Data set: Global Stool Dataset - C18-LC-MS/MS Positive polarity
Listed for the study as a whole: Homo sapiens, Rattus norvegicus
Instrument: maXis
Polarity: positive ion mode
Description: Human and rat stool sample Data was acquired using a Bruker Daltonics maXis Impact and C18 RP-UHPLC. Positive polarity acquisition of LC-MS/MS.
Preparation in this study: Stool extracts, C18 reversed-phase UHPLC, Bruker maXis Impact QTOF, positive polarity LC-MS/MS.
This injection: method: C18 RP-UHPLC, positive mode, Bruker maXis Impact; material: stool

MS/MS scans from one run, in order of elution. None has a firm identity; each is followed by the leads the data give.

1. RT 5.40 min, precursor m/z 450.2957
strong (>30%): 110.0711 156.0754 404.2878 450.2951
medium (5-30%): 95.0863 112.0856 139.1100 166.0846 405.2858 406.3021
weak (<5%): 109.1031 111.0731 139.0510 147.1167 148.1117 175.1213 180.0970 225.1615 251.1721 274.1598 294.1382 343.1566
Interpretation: Mass differences fit CH2O2 to 404.2878. Fragments with one fitting formula: 147.1167 C11H15+, 139.0510 C6H7N2O2+, 110.0711 C5H8N3+, 95.0863 C7H11+. Possible markers: 110.0711 (histidine immonium). Formula: undetermined. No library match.

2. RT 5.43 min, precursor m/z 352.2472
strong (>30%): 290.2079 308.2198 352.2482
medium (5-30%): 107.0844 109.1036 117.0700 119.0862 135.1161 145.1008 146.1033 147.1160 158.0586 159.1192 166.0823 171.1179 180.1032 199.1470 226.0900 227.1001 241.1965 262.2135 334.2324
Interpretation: Fragments with one fitting formula: 119.0862 C9H11+, 117.0700 C9H9+. Formula: undetermined. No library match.

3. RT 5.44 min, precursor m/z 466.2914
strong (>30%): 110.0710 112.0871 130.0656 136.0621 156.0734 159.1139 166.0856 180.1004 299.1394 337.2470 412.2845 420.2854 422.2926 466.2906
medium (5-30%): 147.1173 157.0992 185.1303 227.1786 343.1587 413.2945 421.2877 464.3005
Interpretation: Mass differences fit CH2O2 to 420.2854, C5H7NO3 to 337.2470. Fragments with one fitting formula: 147.1173 C11H15+, 130.0656 C9H8N+, 112.0871 C5H10N3+, 110.0710 C5H8N3+. Possible markers: 130.0656 (indole methylene), 110.0710 (histidine immonium). Formula: undetermined. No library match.

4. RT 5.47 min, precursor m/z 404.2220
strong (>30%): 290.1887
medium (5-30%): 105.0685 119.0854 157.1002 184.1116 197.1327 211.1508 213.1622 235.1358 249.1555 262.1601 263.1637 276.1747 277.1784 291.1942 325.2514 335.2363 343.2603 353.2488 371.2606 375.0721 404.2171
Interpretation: Best ion formula, uncertain: C24H31NNaO3+. Confidence 0.66.
Annotated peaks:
- 404.2171 = C24H31NNaO3+ precursor
- 290.1887 = C19H25NNa+ (C5H6O3 lost)
- 277.1784 = C15H26NaO3+ (C9H5N lost)
- 263.1637 = C14H24NaO3+ (C10H7N lost)
- 262.1601 = C19H20N+ (C5H11NaO3 lost)
- 235.1358 = C17H17N+•
- 197.1327 = C15H17+
- 119.0854 = C9H11+
Ranked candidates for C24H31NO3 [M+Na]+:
- Pipoxizine, OCCOCCOCCN1CCC(=C(c2ccccc2)c2ccccc2)CC1, p=11%
- not listed, p=89%

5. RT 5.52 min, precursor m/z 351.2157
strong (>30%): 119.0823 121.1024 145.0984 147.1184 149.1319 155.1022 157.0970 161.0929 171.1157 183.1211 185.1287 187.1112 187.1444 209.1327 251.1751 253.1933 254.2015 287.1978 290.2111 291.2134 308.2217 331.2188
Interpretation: Mass differences fit CH2O2 + H2O to 287.1978. Fragments with one fitting formula: 161.0929 C6H13N2O3+, 121.1024 C9H13+. Formula: undetermined. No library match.

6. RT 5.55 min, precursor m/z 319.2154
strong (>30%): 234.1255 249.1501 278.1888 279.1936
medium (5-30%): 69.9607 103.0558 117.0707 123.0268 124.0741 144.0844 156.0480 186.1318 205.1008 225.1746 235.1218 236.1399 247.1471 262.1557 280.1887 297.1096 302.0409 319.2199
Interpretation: Fragments with one fitting formula: 117.0707 C9H9+. Formula: undetermined. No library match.

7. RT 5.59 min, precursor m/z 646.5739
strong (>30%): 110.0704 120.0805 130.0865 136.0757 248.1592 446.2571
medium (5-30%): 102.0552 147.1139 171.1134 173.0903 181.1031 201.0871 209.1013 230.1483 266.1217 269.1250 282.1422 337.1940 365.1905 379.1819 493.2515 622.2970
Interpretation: Fragments with one fitting formula: 120.0805 C8H10N+, 102.0552 C4H8NO2+. Possible markers: 120.0805 (phenylalanine immonium). Formula: undetermined. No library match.

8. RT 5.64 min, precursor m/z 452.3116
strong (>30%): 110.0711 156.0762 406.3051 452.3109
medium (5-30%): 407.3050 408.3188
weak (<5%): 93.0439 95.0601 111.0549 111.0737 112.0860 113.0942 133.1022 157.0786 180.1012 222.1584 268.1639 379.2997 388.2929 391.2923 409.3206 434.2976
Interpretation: Mass differences fit CH2O2 to 406.3051. Fragments with one fitting formula: 110.0711 C5H8N3+, 95.0601 C5H7N2+. Possible markers: 110.0711 (histidine immonium). Formula: undetermined. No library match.

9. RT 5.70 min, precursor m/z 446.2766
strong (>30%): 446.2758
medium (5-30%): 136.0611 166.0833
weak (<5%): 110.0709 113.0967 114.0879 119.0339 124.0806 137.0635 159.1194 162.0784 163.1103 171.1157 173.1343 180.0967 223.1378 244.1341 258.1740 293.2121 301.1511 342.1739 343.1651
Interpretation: Fragments with one fitting formula: 113.0967 C7H13O+, 110.0709 C5H8N3+. Formula: undetermined. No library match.

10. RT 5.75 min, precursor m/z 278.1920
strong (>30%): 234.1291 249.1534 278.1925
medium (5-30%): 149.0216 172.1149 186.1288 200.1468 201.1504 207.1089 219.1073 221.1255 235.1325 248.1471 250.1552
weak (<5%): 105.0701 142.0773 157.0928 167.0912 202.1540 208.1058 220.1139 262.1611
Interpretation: Ion formula C20H24N+; adduct and structure open. A better scan would help confirm this. Confidence 0.95.
Annotated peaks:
- 278.1925 = C20H24N+ precursor
- 262.1611 = C19H20N+ (CH4 lost)
- 249.1534 = C18H19N+•
- 234.1291 = C17H16N+ (C3H8 lost)
- 220.1139 = C16H14N+ (C4H10 lost)
- 186.1288 = C13H16N+ (C7H8 lost)
- 105.0701 = C8H9+ (C12H15N lost)

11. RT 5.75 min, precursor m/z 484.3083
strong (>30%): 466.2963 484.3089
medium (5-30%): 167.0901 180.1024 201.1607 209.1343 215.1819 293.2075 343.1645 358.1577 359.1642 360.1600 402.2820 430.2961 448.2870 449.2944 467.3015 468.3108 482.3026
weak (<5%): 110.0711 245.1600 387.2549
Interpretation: Best ion formula, uncertain: C29H42NO5+. Confidence 0.78.
Annotated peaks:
- 466.2963 = C29H40NO4+ (H2O lost)
- 449.2944 = C29H39NO3+•
- 448.2870 = C29H38NO3+ (2 H2O lost)
- 430.2961 = C26H40NO4+ (C3H2O lost)
- 402.2820 = C28H36NO+ (CH6O4 lost)
- 387.2549 = C24H35O4+ (C5H7NO lost)
- 209.1343 = C16H17+
- 180.1024 = C10H14NO2+

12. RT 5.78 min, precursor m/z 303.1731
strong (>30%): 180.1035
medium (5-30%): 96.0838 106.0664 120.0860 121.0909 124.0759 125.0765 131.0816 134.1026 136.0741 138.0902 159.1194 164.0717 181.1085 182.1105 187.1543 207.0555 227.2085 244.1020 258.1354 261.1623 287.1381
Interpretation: Ion C17H23N2O3+, likely [M+H]+ of C17H22N2O3; structure open. A better scan would help confirm this. Confidence 0.72.
Annotated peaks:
- 180.1035 = C10H14NO2+ (C7H9NO lost)
- 164.0717 = C9H10NO2+ (C8H13NO lost)
- 131.0816 = C5H11N2O2+ (C12H12O lost)
- 124.0759 = C7H10NO+ (C10H13NO2 lost)
- 106.0664 = C7H8N+ (C10H15NO3 lost)

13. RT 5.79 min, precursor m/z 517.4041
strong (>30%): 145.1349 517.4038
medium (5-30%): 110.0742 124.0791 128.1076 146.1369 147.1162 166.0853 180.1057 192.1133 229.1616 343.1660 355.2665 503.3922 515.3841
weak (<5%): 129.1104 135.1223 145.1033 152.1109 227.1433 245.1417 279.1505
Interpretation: Best ion formula, uncertain: C31H53N2O4+. Likely class: Steroids and steroid derivatives. Confidence 0.64.
Annotated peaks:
- 517.4038 = C31H53N2O4+ precursor
- 355.2665 = C24H35O2+ (C7H18N2O2 lost)
- 279.1505 = C18H19N2O+
- 227.1433 = C16H19O+
- 145.1349 = C7H17N2O+
- 128.1076 = C7H14NO+
Ranked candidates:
- CC(=O)NCCCCCNC(=O)CCC(C)C1CCC2C3C(O)C(O)C4CC(O)CCC4(C)C3CCC12C as [M+H-H2O]+ (in silico), p=4%
- CC(=O)NCCCCCNC(=O)CCC(C)C1CCC2C3C(O)CC4CC(=O)CCC4(C)C3CCC12C as [M+H]+ (in silico), p=3%
- CC(=O)NCCCCCNC(=O)CCC(C)C1CCC2C3CCC4CC(O)CCC4(C)C3CC(=O)C12C as [M+H]+ (in silico), p=3%
- not listed, p=90%

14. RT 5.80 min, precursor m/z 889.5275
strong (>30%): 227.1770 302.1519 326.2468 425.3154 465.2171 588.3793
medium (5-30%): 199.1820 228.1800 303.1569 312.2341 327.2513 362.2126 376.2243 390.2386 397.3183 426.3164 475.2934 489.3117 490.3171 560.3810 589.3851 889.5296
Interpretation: Tentatively CC(C)CC(N)C(=O)NC(CC(C)C)C(=O)NC(C(=O)NC(C(=O)NC(Cc1ccc(O)cc1)C(=O)N1CCCC1C(=O)NC(Cc1c[nH]c2ccccc12)C(=O)O)C(C)C)C(C)C or a related isomer (C47H68N8O9, [M+H]+). Confidence 0.67.
Annotated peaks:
- 889.5296 = C47H69N8O9+ precursor
- 397.3183 = C21H41N4O3+
- 362.2126 = C24H28NO2+
- 312.2341 = C21H30NO+
- 302.1519 = C16H20N3O3+
- 227.1770 = C12H23N2O2+
- 199.1820 = C11H23N2O+
Ranked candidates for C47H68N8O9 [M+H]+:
- CC(C)CC(N)C(=O)NC(CC(C)C)C(=O)NC(C(=O)NC(C(=O)NC(Cc1ccc(O)cc1)C(=O)N1CCCC1C(=O)NC(Cc1c[nH]c2ccccc12)C(=O)O)C(C)C)C(C)C, p=67%
- not listed, p=33%

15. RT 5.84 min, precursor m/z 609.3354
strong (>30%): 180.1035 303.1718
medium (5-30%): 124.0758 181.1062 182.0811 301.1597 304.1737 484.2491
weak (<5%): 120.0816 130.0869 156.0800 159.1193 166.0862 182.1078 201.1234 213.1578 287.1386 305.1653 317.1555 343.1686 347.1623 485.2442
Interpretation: Ion C33H45N4O7+, likely [M+H]+ of C33H44N4O7; structure open. Likely class: Tetrapyrroles and derivatives. Confidence 0.83.
Annotated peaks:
- 485.2442 = C30H33N2O4+ (C3H12N2O3 lost)
- 484.2491 = C31H34NO4+ (C2H11N3O3 lost)
- 303.1718 = C17H23N2O3+
- 301.1597 = C22H21O+
- 287.1386 = C16H19N2O3+
- 182.0811 = C9H12NO3+
- 180.1035 = C10H14NO2+
- 124.0758 = C7H10NO+
Ranked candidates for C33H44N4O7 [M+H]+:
- CCC1=C(C)C(Cc2[nH]c(Cc3[nH]c(CC4NC(=O)C(C)=C4CCO)c(C)c3CCC(=O)O)c(CCC(=O)O)c2C)NC1=O, p=30%
- CC=C1C(=O)NC(Cc2[nH]c(Cc3[nH]c(=CC4NC(=O)C(C)C4CC)c(=CO)c3CCC(=O)O)c(CCC(=O)O)c2C)C1C, p=4%
- CCC1C(=O)NC(Cc2[nH]c(Cc3[nH]c(C=C4NC(=O)C(C)C4CC)c(C)c3CCC(=O)O)c(CCC(=O)O)c2C)C1=CO, p=4%
- not listed, p=62%

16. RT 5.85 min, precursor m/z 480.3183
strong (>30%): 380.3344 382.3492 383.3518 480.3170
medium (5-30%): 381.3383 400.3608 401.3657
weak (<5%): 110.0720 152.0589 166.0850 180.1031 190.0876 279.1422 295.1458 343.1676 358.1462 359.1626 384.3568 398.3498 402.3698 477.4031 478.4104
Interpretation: Ion C27H46NO4S+, likely [M+H]+ of C27H45NO4S; structure open. Confidence 0.73.
Annotated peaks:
- 400.3608 = C27H46NO+ (SO3 lost)
- 382.3492 = C27H44N+ (H2O4S lost)

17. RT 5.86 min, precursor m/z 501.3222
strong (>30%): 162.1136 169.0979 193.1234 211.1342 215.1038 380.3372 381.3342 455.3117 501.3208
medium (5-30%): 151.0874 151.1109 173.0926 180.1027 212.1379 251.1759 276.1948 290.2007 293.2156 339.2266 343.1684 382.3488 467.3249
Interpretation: Fragments with one fitting formula: 173.0926 C7H13N2O3+, 162.1136 C7H16NO3+, 151.0874 C8H11N2O+. Formula: undetermined. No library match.

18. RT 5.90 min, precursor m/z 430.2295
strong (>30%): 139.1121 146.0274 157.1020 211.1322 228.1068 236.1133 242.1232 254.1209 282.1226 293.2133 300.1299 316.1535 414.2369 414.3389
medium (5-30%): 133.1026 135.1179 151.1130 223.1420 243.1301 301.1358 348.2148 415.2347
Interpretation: Fragments with one fitting formula: 157.1020 C12H13+, 151.1130 C10H15O+, 135.1179 C10H15+, 133.1026 C10H13+. Formula: undetermined. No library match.

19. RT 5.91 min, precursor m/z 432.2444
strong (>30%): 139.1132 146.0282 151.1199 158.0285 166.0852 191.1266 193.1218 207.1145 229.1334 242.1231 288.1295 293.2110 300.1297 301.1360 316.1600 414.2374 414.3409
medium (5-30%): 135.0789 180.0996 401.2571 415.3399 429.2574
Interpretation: Fragments with one fitting formula: 139.1132 C9H15O+. Formula: undetermined. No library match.

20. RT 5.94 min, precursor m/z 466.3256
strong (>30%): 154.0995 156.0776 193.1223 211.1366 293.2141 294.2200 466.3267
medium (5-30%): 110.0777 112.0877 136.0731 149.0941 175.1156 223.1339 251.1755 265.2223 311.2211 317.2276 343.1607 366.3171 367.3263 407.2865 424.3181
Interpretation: Formula: undetermined. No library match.

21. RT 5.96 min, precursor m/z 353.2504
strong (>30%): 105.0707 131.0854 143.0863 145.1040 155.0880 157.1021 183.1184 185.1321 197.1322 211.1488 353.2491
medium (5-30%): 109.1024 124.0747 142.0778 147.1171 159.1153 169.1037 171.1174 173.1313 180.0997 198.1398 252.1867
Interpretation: Ion C24H33O2+, likely [M+H-2H2O]+ of C24H36O4; structure open.

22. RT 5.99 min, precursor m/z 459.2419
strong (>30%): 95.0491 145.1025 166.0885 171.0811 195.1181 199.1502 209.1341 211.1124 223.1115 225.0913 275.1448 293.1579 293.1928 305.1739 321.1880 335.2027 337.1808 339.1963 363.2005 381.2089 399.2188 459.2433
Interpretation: Best ion formula, uncertain: C26H35O7+. Confidence 0.77.
Annotated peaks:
- 459.2433 = C26H35O7+ precursor
- 399.2188 = C24H31O5+ (C2H4O2 lost)
- 381.2089 = C24H29O4+ (C2H6O3 lost)
- 339.1963 = C22H27O3+ (C4H8O4 lost)
- 337.1808 = C22H25O3+ (C4H10O4 lost)
- 335.2027 = C23H27O2+ (C3H8O5 lost)
- 293.1928 = C21H25O+ (C5H10O6 lost)
- 225.0913 = C15H13O2+
- 223.1115 = C16H15O+
- 211.1124 = C15H15O+
- 209.1341 = C16H17+
- 195.1181 = C15H15+
- 171.0811 = C12H11O+
- 145.1025 = C11H13+
- 95.0491 = C6H7O+
Ranked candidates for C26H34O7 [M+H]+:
- Cinobufaginol, CC(=O)OC1C(c2ccc(=O)oc2)C2(C)CCC3C(CCC4CC(O)CCC43CO)C23OC13, p=15%
- CC(=O)OC1CCC2(C)C(CCC3C2C(O)C(=O)C2(C)C(c4ccc(=O)oc4)CCC32O)C1, p=14%
- not listed, p=71%
